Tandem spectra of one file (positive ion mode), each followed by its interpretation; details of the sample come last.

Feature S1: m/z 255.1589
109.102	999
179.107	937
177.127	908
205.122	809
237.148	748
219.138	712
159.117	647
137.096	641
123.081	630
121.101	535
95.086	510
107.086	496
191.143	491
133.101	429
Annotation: C14H23O4+; most likely C14H22O4 as [M+H]+. No structure assigned. (p = 0.86). RT 406 s.
Candidates for C14H22O4 [M+H]+, with the chance of each: CC1CCC2C(C)OC3OC4(C)CCC1C32OO4: 11%; other: 89%
Annotated peaks: 95.086 C7H11+; 107.086 C8H11+; 109.102 C8H13+; 159.117 C12H15+; 177.127 C12H17O+; 179.107 C11H15O2+; 191.143 C13H19O+; 205.122 C13H17O2+; 219.138 C14H19O2+; 237.148 C14H21O3+

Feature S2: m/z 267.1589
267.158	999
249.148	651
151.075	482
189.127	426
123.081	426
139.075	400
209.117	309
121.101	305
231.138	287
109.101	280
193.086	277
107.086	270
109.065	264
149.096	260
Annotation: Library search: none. Formula: undetermined. Losses from the precursor: H2O to 249.148, 2 H2O to 231.138. Fragments with one fitting formula: 109.101 C8H13+, 109.065 C7H9O+, 107.086 C8H11+. RT 408 s.

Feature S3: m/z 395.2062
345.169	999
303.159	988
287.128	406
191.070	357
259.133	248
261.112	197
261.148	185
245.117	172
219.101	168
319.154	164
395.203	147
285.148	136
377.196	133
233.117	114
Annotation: C21H31O7+; most likely C21H30O7 as [M+H]+. No structure assigned. RT 409 s.

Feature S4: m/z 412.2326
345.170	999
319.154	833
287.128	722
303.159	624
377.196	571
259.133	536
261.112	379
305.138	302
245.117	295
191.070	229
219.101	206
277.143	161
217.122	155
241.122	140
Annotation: C21H34NO7+; most likely C21H30O7 as [M+NH4]+. No structure assigned. RT 409 s.

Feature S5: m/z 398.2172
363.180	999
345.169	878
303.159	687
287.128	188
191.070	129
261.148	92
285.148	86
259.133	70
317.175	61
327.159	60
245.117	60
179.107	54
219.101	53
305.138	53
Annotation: C20H32NO7+; most likely C20H28O7 as [M+NH4]+. No structure assigned. RT 410 s.

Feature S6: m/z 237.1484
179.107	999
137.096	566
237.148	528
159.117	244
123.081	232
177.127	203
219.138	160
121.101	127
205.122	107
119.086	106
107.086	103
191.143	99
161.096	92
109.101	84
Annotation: C14H21O3+; most likely C14H20O3 as [M+H]+. No structure assigned. (p = 0.74). RT 411 s.
Candidates for C14H20O3 [M+H]+, with the chance of each: CC(=O)C=C(C)C12OOC(C=C1C)CC2(C)C: 37%; CC(=O)C=C(C)C12OC1(C)C1OC1CC2(C)C: 6%; other: 57%
Annotated peaks: 107.086 C8H11+; 109.101 C8H13+; 119.086 C9H11+; 159.117 C12H15+; 161.096 C11H13O+; 177.127 C12H17O+; 179.107 C11H15O2+; 191.143 C13H19O+; 205.122 C13H17O2+; 219.138 C14H19O2+; 237.148 precursor

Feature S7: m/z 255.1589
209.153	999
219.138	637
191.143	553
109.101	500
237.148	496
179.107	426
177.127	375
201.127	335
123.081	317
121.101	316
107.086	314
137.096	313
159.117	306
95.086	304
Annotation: C14H23O4+; most likely C14H22O4 as [M+H]+. No structure assigned. (p = 0.86). RT 412 s.
Candidates for C14H22O4 [M+H]+, with the chance of each: CC1CCC2C(C)OC3OC4(C)CCC1C32OO4: 11%; other: 89%
Annotated peaks: 95.086 C7H11+; 107.086 C8H11+; 109.101 C8H13+; 159.117 C12H15+; 177.127 C12H17O+; 179.107 C11H15O2+; 191.143 C13H19O+; 201.127 C14H17O+; 209.153 C13H21O2+; 219.138 C14H19O2+; 237.148 C14H21O3+

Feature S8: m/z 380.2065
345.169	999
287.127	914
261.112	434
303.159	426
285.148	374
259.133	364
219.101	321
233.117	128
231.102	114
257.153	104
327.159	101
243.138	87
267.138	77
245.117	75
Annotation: C20H30NO6+; most likely C20H26O6 as [M+NH4]+. No structure assigned. RT 413 s.

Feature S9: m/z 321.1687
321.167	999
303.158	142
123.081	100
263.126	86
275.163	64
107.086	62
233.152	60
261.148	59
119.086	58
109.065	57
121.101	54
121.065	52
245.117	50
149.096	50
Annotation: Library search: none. Formula: undetermined. Losses from the precursor: H2O to 303.158, CH2O2 to 275.163, C2H4O2 to 261.148. Fragments with one fitting formula: 121.065 C8H9O+, 119.086 C9H11+, 109.065 C7H9O+, 107.086 C8H11+. RT 418 s.

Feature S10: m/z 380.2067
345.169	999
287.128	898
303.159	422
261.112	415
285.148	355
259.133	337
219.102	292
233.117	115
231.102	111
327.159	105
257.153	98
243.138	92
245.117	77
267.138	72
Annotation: C20H30NO6+; most likely C20H26O6 as [M+NH4]+. No structure assigned. (p = 0.99). RT 418 s.
Annotated peaks: 219.102 C13H15O3+; 231.102 C14H15O3+; 233.117 C14H17O3+; 243.138 C16H19O2+; 245.117 C15H17O3+; 257.153 C17H21O2+; 259.133 C16H19O3+; 261.112 C15H17O4+; 267.138 C18H19O2+; 285.148 C18H21O3+; 287.128 C17H19O4+

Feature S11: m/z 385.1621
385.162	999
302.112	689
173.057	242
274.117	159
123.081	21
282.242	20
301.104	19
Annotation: Best ion formula, uncertain: C20H26NaO6+. (p = 0.73). RT 419 s.
Annotated peaks: 173.057 C9H10NaO2+; 274.117 C14H19NaO4+•; 302.112 C15H19NaO5+•; 385.162 precursor

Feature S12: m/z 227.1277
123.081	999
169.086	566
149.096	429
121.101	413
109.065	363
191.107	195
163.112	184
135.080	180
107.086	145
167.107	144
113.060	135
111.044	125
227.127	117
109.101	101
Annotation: C12H19O4+; most likely C12H18O4 as [M+H]+. No structure assigned. (p = 0.85). RT 419 s.
Annotated peaks: 107.086 C8H11+; 109.065 C7H9O+; 109.101 C8H13+; 111.044 C6H7O2+; 113.060 C6H9O2+; 163.112 C11H15O+; 167.107 C10H15O2+; 169.086 C9H13O3+; 191.107 C12H15O2+; 227.127 precursor

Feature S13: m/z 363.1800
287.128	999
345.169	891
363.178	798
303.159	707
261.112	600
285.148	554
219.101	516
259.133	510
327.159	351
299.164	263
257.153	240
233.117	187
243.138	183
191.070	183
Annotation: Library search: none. Formula: undetermined. Losses from the precursor: H2O to 345.169, 2 H2O to 327.159, C2H4O2 to 303.159, CH2O2 + H2O to 299.164. RT 420 s.

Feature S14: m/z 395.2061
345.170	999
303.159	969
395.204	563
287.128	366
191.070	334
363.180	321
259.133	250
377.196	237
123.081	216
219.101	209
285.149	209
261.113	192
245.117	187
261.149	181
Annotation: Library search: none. Formula: undetermined. Losses from the precursor: H2O to 377.196, CH4O to 363.180. RT 421 s.

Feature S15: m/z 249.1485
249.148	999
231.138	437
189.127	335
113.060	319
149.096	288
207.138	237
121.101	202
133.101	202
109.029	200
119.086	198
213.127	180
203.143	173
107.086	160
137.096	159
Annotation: C15H21O3+; most likely C15H20O3 as [M+H]+. No structure assigned. (p = 0.73). RT 424 s.
Annotated peaks: 107.086 C8H11+; 109.029 C6H5O2+; 113.060 C6H9O2+; 119.086 C9H11+; 189.127 C13H17O+; 203.143 C14H19O+; 207.138 C13H19O2+; 213.127 C15H17O+; 231.138 C15H19O2+; 249.148 precursor

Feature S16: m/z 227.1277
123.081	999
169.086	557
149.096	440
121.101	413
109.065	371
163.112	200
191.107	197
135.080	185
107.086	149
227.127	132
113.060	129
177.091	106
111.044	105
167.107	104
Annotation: C12H19O4+; most likely C12H18O4 as [M+H]+. No structure assigned. (p = 0.85). RT 424 s.
Annotated peaks: 107.086 C8H11+; 109.065 C7H9O+; 111.044 C6H7O2+; 113.060 C6H9O2+; 163.112 C11H15O+; 167.107 C10H15O2+; 169.086 C9H13O3+; 177.091 C11H13O2+; 191.107 C12H15O2+; 227.127 precursor

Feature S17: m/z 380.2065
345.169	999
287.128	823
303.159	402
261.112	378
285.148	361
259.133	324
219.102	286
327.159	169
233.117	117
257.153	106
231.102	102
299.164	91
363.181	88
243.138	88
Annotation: C20H30NO6+; most likely C20H26O6 as [M+NH4]+. No structure assigned. (p = 0.99). RT 425 s.
Annotated peaks: 219.102 C13H15O3+; 231.102 C14H15O3+; 233.117 C14H17O3+; 243.138 C16H19O2+; 257.153 C17H21O2+; 259.133 C16H19O3+; 261.112 C15H17O4+; 285.148 C18H21O3+; 287.128 C17H19O4+; 299.164 C19H23O3+; 363.181 C20H27O6+

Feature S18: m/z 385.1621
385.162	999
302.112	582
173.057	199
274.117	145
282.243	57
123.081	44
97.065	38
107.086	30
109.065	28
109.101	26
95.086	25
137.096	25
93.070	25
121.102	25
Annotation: Best ion formula, uncertain: C20H26NaO6+. (p = 0.73). RT 425 s.
Annotated peaks: 93.070 C7H9+; 95.086 C7H11+; 97.065 C6H9O+; 107.086 C8H11+; 109.065 C7H9O+; 109.101 C8H13+; 173.057 C9H10NaO2+; 274.117 C14H19NaO4+•; 302.112 C15H19NaO5+•; 385.162 precursor

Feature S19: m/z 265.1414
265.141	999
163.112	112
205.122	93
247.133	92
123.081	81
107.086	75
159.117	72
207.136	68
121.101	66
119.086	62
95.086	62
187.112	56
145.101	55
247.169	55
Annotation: Best ion formula, uncertain: C13H22NaO4+. This ion alone may not settle the call. (p = 0.73). RT 426 s.
Annotated peaks: 95.086 C7H11+; 107.086 C8H11+; 119.086 C9H11+; 159.117 C12H15+; 163.112 C11H15O+; 187.112 C13H15O+; 205.122 C13H17O2+; 207.136 C11H20NaO2+; 265.141 precursor

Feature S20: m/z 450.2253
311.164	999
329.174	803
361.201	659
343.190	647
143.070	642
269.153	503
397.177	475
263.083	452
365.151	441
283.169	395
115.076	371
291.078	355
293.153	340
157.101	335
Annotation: Probably not a sample metabolite as such: calcium adduct ion, CaC18H38N2O8+. (p = 0.58). RT 428 s.

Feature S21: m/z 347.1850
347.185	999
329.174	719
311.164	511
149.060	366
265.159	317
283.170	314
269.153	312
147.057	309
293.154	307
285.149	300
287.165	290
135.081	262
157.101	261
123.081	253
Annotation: The ion is C20H27O5+. (p = 0.99). RT 429 s.
Annotated peaks: 149.060 C9H9O2+; 157.101 C12H13+; 265.159 C19H21O+; 269.153 C18H21O2+; 283.170 C19H23O2+; 285.149 C18H21O3+; 287.165 C18H23O3+; 293.154 C20H21O2+; 311.164 C20H23O3+; 347.185 precursor

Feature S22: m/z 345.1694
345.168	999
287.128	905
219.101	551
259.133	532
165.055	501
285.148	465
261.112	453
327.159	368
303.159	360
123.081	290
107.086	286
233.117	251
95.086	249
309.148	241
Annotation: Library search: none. Formula: undetermined. Losses from the precursor: H2O to 327.159, 2 H2O to 309.148, C2H2O to 303.159, C2H4O2 to 285.148. Fragments with one fitting formula: 107.086 C8H11+, 95.086 C7H11+. RT 430 s.

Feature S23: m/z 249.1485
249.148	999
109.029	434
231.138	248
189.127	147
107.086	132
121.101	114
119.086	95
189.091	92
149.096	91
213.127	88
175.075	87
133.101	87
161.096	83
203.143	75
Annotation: C15H21O3+; most likely C15H20O3 as [M+H]+. No structure assigned. (p = 0.83). RT 430 s.
Annotated peaks: 107.086 C8H11+; 109.029 C6H5O2+; 119.086 C9H11+; 161.096 C11H13O+; 175.075 C11H11O2+; 189.091 C12H13O2+; 189.127 C13H17O+; 203.143 C14H19O+; 213.127 C15H17O+; 231.138 C15H19O2+; 249.148 precursor

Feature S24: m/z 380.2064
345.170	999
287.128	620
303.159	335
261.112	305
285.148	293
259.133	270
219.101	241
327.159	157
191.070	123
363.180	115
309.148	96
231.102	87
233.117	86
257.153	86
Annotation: C20H30NO6+; most likely C20H26O6 as [M+NH4]+. No structure assigned. (p = 0.98). RT 431 s.
Annotated peaks: 191.070 C11H11O3+; 219.101 C13H15O3+; 231.102 C14H15O3+; 233.117 C14H17O3+; 257.153 C17H21O2+; 259.133 C16H19O3+; 261.112 C15H17O4+; 285.148 C18H21O3+; 287.128 C17H19O4+; 327.159 C20H23O4+; 363.180 C20H27O6+

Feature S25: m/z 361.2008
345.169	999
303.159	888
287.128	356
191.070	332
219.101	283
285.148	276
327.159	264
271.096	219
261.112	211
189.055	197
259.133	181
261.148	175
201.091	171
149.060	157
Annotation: The ion is C21H29O5+. (p = 0.99). RT 432 s.
Annotated peaks: 149.060 C9H9O2+; 189.055 C11H9O3+; 191.070 C11H11O3+; 201.091 C13H13O2+; 219.101 C13H15O3+; 261.112 C15H17O4+; 261.148 C16H21O3+; 287.128 C17H19O4+; 327.159 C20H23O4+

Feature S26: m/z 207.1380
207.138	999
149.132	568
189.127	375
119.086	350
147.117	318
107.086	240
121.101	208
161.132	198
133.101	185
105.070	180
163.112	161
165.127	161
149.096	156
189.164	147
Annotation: C13H19O2+; most likely C13H18O2 as [M+H]+. No structure assigned. (p = 0.75). RT 433 s.
Annotated peaks: 105.070 C8H9+; 107.086 C8H11+; 119.086 C9H11+; 147.117 C11H15+; 149.132 C11H17+; 161.132 C12H17+; 163.112 C11H15O+; 165.127 C11H17O+; 189.127 C13H17O+; 207.138 precursor

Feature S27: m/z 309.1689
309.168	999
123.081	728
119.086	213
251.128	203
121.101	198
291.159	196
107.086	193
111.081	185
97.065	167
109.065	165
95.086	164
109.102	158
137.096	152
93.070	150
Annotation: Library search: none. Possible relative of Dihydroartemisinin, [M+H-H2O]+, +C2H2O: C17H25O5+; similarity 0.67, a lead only. Candidate ion formulas, none certain: C17H25O5+ (score 0.86, explains 96%). If C17H25O5+: peaks explained: 291.159 C17H23O4+, 251.128 C14H19O4+, 119.086 C9H11+, 111.081 C7H11O+, 109.102 C8H13+, 109.065 C7H9O+, 107.086 C8H11+, 97.065 C6H9O+, 95.086 C7H11+, 93.070 C7H9+. Losses from the precursor: H2O to 291.159. RT 435 s.

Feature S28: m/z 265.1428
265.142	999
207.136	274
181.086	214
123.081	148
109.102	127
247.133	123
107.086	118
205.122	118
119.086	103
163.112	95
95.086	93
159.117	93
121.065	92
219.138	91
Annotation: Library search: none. Formula: undetermined. Losses from the precursor: H2O to 247.133, CH2O2 to 219.138, C2H4O2 to 205.122, C6H10O4 to 119.086. Fragments with one fitting formula: 159.117 C12H15+, 121.065 C8H9O+, 119.086 C9H11+, 109.102 C8H13+, 107.086 C8H11+, 95.086 C7H11+. RT 437 s.

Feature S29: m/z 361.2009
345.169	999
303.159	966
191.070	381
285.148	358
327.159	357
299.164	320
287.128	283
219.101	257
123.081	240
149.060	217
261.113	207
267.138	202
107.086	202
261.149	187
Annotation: The ion is C21H29O5+. (p = 0.99). RT 438 s.
Annotated peaks: 107.086 C8H11+; 149.060 C9H9O2+; 191.070 C11H11O3+; 219.101 C13H15O3+; 261.113 C15H17O4+; 261.149 C16H21O3+; 267.138 C18H19O2+; 285.148 C18H21O3+; 287.128 C17H19O4+; 299.164 C19H23O3+; 327.159 C20H23O4+

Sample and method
Source given for the study: environmental samples
Instrument: Q Exactive
Extract: PPL solid-phase extraction
Method: positive mode
Material: seawater dissolved organic matter
Study: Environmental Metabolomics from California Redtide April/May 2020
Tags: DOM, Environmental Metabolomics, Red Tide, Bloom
